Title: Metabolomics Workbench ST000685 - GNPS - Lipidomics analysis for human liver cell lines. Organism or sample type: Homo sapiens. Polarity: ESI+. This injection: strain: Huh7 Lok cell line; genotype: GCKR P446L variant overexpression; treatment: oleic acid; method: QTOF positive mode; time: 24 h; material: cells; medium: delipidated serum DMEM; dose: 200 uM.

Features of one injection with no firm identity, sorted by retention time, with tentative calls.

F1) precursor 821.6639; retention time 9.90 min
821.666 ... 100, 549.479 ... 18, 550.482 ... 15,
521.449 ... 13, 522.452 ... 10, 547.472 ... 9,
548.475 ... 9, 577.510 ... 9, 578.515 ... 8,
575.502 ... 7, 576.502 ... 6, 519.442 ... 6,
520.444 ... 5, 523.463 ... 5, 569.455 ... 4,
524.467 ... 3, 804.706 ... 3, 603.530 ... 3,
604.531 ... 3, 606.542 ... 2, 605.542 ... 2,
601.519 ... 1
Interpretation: Tentative composition C51H90NaO6+.

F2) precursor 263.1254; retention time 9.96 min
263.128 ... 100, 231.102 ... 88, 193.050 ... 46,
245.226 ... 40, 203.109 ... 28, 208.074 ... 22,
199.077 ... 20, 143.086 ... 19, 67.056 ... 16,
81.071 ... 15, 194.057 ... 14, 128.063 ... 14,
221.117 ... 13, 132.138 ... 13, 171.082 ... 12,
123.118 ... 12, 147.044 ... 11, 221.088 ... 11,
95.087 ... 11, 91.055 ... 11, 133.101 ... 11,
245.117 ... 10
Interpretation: Tentative composition C15H19O4+. This spectrum alone may not be enough to confirm it.
Peaks:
  81.071 C6H9+ (C9H10O4 lost)
  91.055 C7H7+ (C8H12O4 lost)
  123.118 C9H15+ (C6H4O4 lost)
  133.101 C10H13+ (C5H6O4 lost)
  143.086 C11H11+ (C4H8O4 lost)
  147.044 C9H7O2+ (C6H12O2 lost)
  193.050 C10H9O4+ (C5H10 lost)
  221.117 C13H17O3+ (C2H2O lost)
  231.102 C14H15O3+ (CH4O lost)
  245.117 C15H17O3+ (H2O lost)
  263.128 C15H19O4+ (precursor)

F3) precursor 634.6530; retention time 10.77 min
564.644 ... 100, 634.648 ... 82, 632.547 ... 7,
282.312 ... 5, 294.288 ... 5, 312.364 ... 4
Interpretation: Tentative formulas, best first: C42H84NO2+, score 0.47.

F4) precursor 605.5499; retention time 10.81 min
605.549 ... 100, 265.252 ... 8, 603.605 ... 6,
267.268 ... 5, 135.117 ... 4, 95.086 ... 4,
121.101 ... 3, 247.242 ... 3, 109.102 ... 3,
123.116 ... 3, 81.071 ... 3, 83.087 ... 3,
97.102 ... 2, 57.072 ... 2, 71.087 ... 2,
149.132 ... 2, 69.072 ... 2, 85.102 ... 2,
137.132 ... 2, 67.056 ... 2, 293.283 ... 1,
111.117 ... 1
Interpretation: Tentative composition C39H73O4+.
Peaks:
  83.087 C6H11+
  85.102 C6H13+
  95.086 C7H11+
  97.102 C7H13+
  109.102 C8H13+
  111.117 C8H15+
  121.101 C9H13+
  123.116 C9H15+
  135.117 C10H15+
  137.132 C10H17+
  149.132 C11H17+
  247.242 C18H31+
  265.252 C18H33O+
  267.268 C18H35O+
  293.283 C20H37O+
  605.549 C39H73O4+ (precursor)

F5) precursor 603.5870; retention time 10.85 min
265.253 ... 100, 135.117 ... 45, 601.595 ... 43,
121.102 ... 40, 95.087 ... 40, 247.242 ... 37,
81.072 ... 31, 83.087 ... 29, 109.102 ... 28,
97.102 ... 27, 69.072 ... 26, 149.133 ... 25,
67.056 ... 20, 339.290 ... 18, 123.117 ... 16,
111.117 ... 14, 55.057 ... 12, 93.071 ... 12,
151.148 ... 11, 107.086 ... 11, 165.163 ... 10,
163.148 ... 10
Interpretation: Small ions: 163.148 C12H19+, 151.148 C11H19+, 149.133 C11H17+, 135.117 C10H15+, 123.117 C9H15+, 121.102 C9H13+, 111.117 C8H15+, 109.102 C8H13+, 107.086 C8H11+.

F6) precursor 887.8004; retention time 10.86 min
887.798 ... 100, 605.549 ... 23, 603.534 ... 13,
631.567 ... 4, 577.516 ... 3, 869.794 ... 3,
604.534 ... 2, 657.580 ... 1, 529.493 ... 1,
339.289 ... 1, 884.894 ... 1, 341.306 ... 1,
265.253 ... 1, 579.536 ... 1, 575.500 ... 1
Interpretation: Ion C57H107O6+, likely [M+H]+ of C57H106O6; structure open. Likely class: Glycerolipids. This scan alone may not settle the call.
Peaks:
  339.289 C21H39O3+
  529.493 C36H65O2+
  577.516 C37H69O4+
  603.534 C39H71O4+
  605.549 C39H73O4+
  631.567 C41H75O4+
  657.580 C43H77O4+
  869.794 C57H105O5+ (H2O lost)
  887.798 C57H107O6+ (precursor)

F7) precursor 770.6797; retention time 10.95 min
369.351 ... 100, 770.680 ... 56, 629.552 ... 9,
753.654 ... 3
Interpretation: A weak lead: CE 26:6, C53H84O2, [M+NH4]+.
Peaks:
  369.351 C27H45+
  770.680 C53H88NO2+ (precursor)

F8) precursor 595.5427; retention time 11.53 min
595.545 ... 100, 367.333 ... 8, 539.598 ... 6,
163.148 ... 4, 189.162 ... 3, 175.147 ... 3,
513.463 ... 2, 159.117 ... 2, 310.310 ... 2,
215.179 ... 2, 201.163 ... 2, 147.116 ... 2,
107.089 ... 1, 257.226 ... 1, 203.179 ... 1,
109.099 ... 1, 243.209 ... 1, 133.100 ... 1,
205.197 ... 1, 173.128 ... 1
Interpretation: Small ions: 163.148 C12H19+, 159.117 C12H15+.
